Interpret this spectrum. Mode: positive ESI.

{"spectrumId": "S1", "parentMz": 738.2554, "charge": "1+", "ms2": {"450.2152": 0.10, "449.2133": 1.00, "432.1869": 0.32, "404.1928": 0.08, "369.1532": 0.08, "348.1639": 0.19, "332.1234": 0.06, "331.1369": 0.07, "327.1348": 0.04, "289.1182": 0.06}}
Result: Tentatively COc1ccc(C=C2NC(=O)C(CCCNC(=N)N)NC2=O)cc1OCCC(NC(=O)CC(O)(CC(=O)NC(CC(=O)O)C(=O)O)C(=O)O)C(=O)O or a related isomer (C30H39N7O15, [M+H]+). Likely class: Carboxylic acids and derivatives. (p = 0.52). RT 7.1 min.
Fragment ions: 332.1234 C16H18N3O5+
Possible structures for C30H39N7O15 [M+H]+ (probability): 0.41 COc1ccc(C=C2NC(=O)C(CCCNC(=N)N)NC2=O)cc1OCCC(NC(=O)CC(O)(CC(=O)NC(CC(=O)O)C(=O)O)C(=O)O)C(=O)O; 0.04 NC(N)=NCCCCC1NC(=O)C(=Cc2ccc(O)c(OCCC(NC(=O)CC(O)(CC(=O)NC(CC(=O)O)C(=O)O)C(=O)O)C(=O)O)c2)NC1=O (in silico); 0.55 none of these

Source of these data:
Listed for the study as a whole: Bacteria, Fungi
Acquired on: Q Exactive Plus
Preparation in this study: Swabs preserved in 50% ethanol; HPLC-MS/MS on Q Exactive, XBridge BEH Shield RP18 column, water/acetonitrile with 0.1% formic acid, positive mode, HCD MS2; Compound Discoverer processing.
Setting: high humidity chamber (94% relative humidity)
Material: building material coupon swab
Project: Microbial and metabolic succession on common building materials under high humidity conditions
Keywords: metabolomics, built environment
Repository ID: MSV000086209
